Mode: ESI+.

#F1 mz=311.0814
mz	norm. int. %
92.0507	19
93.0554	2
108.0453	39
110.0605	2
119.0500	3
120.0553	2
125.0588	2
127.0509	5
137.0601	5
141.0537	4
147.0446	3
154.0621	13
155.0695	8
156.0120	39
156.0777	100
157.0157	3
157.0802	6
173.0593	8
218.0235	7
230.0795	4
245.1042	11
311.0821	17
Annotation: Likely Sulfadimethoxine, COc1cc(NS(=O)(=O)c2ccc(N)cc2)nc(OC)n1 (C12H14N4O4S, [M+H]+). Elutes at 263 s.
Assigned peaks: 92.0507 C6H6N+ (piece *c1ccc(N)cc1); 108.0453 C6H6NO+; 127.0509 C5H7N2O2+; 154.0621 C6H8N3O2+ (piece *Nc1cc(OC)nc(OC)n1); 156.0120 C6H6NO2S+ (piece *S(=O)(=O)c1ccc(N)cc1); 156.0777 C6H10N3O2+ (piece *Nc1cc(OC)nc(OC)n1); 218.0235 C6H8N3O4S+ (piece *S(=O)(=O)Nc1cc(OC)nc(OC)n1); 245.1042 C12H13N4O2+; 311.0821 C12H15N4O4S+ (precursor)
Possible structures for C12H14N4O4S [M+H]+ (probability): Sulfadimethoxine, COc1cc(NS(=O)(=O)c2ccc(N)cc2)nc(OC)n1 79%; sulphamoprine, COc1cc(OC)nc(NS(=O)(=O)c2ccc(N)cc2)n1 9%; Sulfadoxine, COc1ncnc(NS(=O)(=O)c2ccc(N)cc2)c1OC 5%; none of these 7%

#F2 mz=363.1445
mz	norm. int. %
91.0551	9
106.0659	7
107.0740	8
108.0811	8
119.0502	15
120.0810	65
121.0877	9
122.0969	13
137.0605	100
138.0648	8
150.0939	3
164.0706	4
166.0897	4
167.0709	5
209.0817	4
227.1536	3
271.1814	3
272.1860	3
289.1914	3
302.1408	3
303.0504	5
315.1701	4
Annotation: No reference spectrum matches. No confident formula. By mass alone: 122.0969 C8H12N+, 120.0810 C8H10N+, 108.0811 C7H10N+, 106.0659 C7H8N+, 91.0551 C7H7+. Elutes at 273 s.

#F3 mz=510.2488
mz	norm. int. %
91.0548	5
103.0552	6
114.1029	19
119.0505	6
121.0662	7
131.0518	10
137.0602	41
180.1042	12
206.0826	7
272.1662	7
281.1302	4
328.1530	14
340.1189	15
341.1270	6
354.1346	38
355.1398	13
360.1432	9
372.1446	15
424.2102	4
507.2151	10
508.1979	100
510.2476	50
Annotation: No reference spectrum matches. No confident formula. By mass alone: 121.0662 C8H9O+, 114.1029 C5H12N3+, 103.0552 C8H7+. Elutes at 273 s.

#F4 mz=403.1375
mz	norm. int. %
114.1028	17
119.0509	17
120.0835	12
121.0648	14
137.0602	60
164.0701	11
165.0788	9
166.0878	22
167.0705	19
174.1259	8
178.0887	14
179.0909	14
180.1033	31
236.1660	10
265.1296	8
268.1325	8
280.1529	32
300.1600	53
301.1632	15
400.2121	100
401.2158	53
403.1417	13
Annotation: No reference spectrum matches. No confident formula. By mass alone: 166.0878 C9H12NO2+, 114.1028 C5H12N3+. Elutes at 274 s.

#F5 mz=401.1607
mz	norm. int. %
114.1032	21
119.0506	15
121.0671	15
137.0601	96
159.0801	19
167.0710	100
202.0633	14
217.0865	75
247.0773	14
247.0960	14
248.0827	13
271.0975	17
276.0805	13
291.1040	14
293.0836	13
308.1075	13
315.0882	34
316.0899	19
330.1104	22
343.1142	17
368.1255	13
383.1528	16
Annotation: Composition C22H25O7+; not identified further. Elutes at 278 s.
Assigned peaks: 119.0506 C8H7O+; 167.0710 C9H11O3+; 202.0633 C12H10O3+•; 217.0865 C13H13O3+; 271.0975 C16H15O4+; 291.1040 C19H15O3+; 308.1075 C19H16O4+•; 315.0882 C17H15O6+; 330.1104 C18H18O6+•; 383.1528 C22H23O6+
Possible structures (probability): syringaresinol, COc1cc(C2OCC3C(c4cc(OC)c(O)c(OC)c4)OCC23)cc(OC)c1O as [M+H-H2O]+ 26%; COc1cc(C2Oc3c(OC)cc(C=CCO)cc3C2COC(C)=O)ccc1O as [M+H]+ (in silico) 3%; none of these 71%

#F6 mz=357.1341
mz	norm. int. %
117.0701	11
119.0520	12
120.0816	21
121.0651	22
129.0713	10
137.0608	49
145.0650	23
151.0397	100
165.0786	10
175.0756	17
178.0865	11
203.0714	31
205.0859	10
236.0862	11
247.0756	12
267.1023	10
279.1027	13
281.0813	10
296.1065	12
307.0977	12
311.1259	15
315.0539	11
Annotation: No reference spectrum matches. No confident formula. By mass alone: 129.0713 C10H9+, 120.0816 C8H10N+, 117.0701 C9H9+. Elutes at 286 s.

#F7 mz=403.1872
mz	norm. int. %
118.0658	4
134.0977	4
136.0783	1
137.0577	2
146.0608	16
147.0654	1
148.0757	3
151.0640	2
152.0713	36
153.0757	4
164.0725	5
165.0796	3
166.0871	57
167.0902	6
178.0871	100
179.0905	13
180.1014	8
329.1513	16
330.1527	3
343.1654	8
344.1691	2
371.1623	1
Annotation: Best ion formula, uncertain: C21H27N2O6+. Elutes at 292 s.
Assigned peaks: 118.0658 C8H8N+; 146.0608 C9H8NO+; 152.0713 C8H10NO2+; 164.0725 C9H10NO2+; 166.0871 C9H12NO2+; 178.0871 C10H12NO2+; 329.1513 C18H21N2O4+
Possible structures for C21H26N2O6 [M+H]+ (probability): COC(=O)CCc1c(Cc2[nH]c(C=O)c(C)c2CCC(=O)OC)[nH]c(C=O)c1C 12%; none of these 88%

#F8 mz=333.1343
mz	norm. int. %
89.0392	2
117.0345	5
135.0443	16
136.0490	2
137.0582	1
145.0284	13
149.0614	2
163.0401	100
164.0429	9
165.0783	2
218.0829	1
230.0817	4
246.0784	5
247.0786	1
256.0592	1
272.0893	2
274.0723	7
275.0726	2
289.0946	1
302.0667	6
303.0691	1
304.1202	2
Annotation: Ion C18H21O6+, likely [M+H]+ of C18H20O6; structure open. Elutes at 301 s.
Assigned peaks: 117.0345 C8H5O+; 135.0443 C8H7O2+; 145.0284 C9H5O2+; 163.0401 C9H7O3+

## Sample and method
Source given for the study: food metagenome
MS platform: maXis
Study design: A broad survey of food and beverage samples (plant, animal, fungal, complex foods and drinks) profiled by untargeted LC-MS/MS after a standard ethanol extraction. The design is a reference catalogue of many food types rather than a controlled intervention.
Method: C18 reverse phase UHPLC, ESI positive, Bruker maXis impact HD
Extract: ethanol-water (19:1)
Material: Olives_NFS
Food category: food_source_plant
Setting: solid material, frozen
Dataset: GFOP - Food - Beverage - Data set 1
Repository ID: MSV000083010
